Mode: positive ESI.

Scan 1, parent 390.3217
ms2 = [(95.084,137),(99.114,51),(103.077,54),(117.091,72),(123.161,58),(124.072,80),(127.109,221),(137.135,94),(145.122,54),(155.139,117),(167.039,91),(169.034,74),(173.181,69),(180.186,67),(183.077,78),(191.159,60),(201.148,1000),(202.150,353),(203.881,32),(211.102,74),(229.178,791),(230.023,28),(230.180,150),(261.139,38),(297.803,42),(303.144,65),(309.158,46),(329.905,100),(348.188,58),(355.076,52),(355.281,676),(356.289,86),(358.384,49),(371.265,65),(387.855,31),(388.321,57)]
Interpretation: Tentative composition C21H44NO5+. tR 472 s.
Peak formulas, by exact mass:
- 355.281: C21H39O4+
- 229.178: C13H25O3+
- 201.148: C11H21O3+
- 145.122: C8H17O2+
- 117.091: C6H13O2+
- 95.084: C7H11+

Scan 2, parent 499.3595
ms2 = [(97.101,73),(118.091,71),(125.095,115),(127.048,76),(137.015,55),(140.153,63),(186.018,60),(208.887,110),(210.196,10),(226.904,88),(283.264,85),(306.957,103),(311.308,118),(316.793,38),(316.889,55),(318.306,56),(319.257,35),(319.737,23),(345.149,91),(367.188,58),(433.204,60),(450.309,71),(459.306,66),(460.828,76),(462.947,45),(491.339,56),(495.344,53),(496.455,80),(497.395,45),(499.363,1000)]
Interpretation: Composition C26H52NaO7+; not identified further. This ion alone may not settle the call. tR 477 s.

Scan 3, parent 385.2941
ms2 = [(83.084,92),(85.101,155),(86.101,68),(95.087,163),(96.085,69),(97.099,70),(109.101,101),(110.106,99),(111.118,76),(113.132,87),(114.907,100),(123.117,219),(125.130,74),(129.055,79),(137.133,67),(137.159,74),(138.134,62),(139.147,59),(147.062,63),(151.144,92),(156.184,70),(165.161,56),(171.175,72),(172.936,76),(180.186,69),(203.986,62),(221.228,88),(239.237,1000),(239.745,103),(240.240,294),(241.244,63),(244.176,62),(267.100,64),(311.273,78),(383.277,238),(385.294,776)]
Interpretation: Tentative composition C22H41O5+. This scan alone may not settle the call. Estimated probability 0.83. tR 474 s.
Peak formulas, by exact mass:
- 385.294: precursor
- 239.237: C16H31O+
- 221.228: C16H29+
- 171.175: C11H23O+
- 139.147: C10H19+
- 137.133: C10H17+
- 129.055: C6H9O3+
- 123.117: C9H15+
- 113.132: C8H17+
- 109.101: C8H13+
- 85.101: C6H13+
Candidates, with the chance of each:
- 0.30 Span 40, CCCCCCCCCCCCCCCC(=O)OCC(O)C1OCC(O)C1O as [M+H-H2O]+
- 0.03 2,3,4,5,6-pentahydroxyhexyl hexadecanoate, CCCCCCCCCCCCCCCC(=O)OCC(O)C(O)C(O)C(O)CO as [M+H-2H2O]+
- 0.67 something else

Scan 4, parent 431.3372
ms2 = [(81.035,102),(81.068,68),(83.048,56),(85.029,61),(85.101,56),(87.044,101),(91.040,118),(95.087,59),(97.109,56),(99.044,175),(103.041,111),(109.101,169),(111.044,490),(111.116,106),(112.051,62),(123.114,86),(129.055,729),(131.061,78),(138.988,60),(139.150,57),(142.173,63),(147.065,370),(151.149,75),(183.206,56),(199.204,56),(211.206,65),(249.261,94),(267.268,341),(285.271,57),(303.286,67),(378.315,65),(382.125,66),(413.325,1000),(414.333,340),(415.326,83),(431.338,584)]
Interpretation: Tentative composition C24H47O6+. Estimated probability 0.89. tR 467 s.
Peak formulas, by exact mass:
- 431.338: precursor
- 413.325: C24H45O5+
- 303.286: C18H39O3+
- 267.268: C18H35O+
- 211.206: C14H27O+
- 199.204: C13H27O+
- 151.149: C11H19+
- 147.065: C6H11O4+
- 129.055: C6H9O3+
- 111.116: C8H15+
- 111.044: C6H7O2+
- 109.101: C8H13+
- 99.044: C5H7O2+
- 91.040: C3H7O3+
- 87.044: C4H7O2+
- 85.101: C6H13+
- 85.029: C4H5O2+
- 83.048: C5H7O+
- 81.035: C5H5O+

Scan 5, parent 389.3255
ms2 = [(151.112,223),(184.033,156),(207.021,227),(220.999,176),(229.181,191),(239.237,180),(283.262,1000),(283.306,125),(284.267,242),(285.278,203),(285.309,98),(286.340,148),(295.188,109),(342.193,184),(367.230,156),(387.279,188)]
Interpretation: Tentatively 2-[2-(2-hydroxyethoxy)ethoxy]ethyl hexadecanoate, CCCCCCCCCCCCCCCC(=O)OCCOCCOCCO or a related isomer (C22H44O5, [M+H]+). Estimated probability 0.58. tR 478 s.
Peak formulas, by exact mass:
- 285.278: C18H37O2+
- 283.262: C18H35O2+
- 239.237: C16H31O+
- 229.181: C13H25O3+
- 151.112: C10H15O+
Candidates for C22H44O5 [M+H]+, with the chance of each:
- 0.58 2-[2-(2-hydroxyethoxy)ethoxy]ethyl hexadecanoate, CCCCCCCCCCCCCCCC(=O)OCCOCCOCCO
- 0.42 something else

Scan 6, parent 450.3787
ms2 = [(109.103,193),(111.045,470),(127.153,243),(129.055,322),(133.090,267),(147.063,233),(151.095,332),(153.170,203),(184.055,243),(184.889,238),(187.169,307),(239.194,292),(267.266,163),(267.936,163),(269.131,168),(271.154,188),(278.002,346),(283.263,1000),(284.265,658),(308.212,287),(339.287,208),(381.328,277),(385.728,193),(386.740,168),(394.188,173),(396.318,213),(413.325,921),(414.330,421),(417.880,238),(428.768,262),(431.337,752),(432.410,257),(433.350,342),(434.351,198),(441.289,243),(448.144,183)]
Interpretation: Tentative composition C24H52NO6+. This scan alone may not settle the call. Much of the strong signal is not assigned to this ion. tR 478 s.

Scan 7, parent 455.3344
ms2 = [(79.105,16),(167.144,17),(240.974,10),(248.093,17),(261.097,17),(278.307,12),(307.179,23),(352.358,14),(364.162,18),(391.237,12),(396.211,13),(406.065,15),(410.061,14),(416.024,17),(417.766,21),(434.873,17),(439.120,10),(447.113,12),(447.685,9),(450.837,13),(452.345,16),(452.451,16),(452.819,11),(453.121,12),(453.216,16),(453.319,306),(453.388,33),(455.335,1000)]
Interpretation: Tentative composition C24H48NaO6+. This ion alone may not settle the call. tR 477 s.

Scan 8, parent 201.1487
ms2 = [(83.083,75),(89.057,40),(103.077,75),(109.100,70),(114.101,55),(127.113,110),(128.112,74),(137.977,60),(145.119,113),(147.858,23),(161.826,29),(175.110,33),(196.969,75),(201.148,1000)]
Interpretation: Tentative composition C11H21O3+. This scan alone may not settle the call. tR 472 s.

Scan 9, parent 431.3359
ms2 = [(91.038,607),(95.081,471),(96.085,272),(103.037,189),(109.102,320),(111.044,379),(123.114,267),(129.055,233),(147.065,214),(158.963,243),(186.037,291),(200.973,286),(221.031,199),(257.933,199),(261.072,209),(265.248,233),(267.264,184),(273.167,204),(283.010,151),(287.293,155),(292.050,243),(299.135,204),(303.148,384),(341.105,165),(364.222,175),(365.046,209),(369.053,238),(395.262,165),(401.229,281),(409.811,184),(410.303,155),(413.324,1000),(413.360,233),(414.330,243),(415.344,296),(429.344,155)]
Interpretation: Neutral losses: H2O to 413.324. By mass alone: 109.102 C8H13+, 91.038 C3H7O3+. tR 439 s.

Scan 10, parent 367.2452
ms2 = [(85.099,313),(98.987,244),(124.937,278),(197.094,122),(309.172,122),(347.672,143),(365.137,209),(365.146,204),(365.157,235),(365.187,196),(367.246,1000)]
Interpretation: Composition C19H36NaO5+; not identified further. This ion alone may not settle the call. Much of the strong signal is not assigned to this ion. tR 437 s.

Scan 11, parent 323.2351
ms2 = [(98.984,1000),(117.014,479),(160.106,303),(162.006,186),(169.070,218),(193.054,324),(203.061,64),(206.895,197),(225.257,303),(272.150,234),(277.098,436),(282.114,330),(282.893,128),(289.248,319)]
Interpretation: Tentative composition C16H36O4P+. Much of the strong signal is not assigned to this ion. tR 446 s.

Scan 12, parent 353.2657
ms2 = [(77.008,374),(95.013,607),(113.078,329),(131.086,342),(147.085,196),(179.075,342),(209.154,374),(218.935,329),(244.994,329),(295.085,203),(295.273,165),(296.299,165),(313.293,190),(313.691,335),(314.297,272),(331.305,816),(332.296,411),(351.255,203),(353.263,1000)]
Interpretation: Composition C19H38NaO4+; not identified further. This ion alone may not settle the call. Much of the strong signal is not assigned to this ion. tR 449 s.

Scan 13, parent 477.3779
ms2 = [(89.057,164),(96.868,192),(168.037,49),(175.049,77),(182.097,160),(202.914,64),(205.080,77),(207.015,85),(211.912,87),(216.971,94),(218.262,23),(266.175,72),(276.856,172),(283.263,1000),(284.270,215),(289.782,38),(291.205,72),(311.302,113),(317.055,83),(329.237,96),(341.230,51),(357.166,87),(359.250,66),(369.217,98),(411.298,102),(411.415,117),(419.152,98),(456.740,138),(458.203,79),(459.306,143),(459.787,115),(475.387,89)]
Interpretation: Tentative composition C26H53O7+. This ion alone may not settle the call. tR 476 s.

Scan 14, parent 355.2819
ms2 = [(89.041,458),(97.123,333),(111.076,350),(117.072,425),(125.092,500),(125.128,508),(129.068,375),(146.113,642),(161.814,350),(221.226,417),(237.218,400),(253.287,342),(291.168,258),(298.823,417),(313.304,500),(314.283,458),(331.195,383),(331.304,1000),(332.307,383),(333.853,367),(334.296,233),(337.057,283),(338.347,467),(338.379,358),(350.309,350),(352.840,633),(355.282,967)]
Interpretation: Tentative composition C21H39O4+. This scan alone may not settle the call. Much of the strong signal is not assigned to this ion. tR 441 s.

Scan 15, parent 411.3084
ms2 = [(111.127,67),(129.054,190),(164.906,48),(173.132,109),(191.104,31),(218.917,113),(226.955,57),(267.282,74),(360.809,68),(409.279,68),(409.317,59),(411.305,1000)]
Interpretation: Tentative composition C22H44NaO5+. This ion alone may not settle the call. tR 479 s.

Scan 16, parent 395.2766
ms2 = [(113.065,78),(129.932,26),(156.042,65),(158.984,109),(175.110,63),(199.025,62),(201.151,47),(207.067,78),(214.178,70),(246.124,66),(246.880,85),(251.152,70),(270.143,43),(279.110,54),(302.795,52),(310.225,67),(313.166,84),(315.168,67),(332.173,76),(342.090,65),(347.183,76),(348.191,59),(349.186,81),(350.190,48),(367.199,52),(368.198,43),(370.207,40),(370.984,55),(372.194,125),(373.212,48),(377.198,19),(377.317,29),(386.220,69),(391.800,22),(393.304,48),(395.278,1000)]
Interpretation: Tentative composition C21H40NaO5+. This ion alone may not settle the call. tR 473 s.

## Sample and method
Study organism: Homo sapiens
Instrument: maXis
Study design: Personal beauty products brought in by volunteers were analysed by LC-MS/MS to catalogue ingredients that later appear on skin. The products were sampled before the study (T0) and when volunteers returned to their normal routine (weeks 7-9). Each run is one product from one volunteer.
Method: UPLC-Q-TOF maXis positive mode
Material: personal beauty product
Title: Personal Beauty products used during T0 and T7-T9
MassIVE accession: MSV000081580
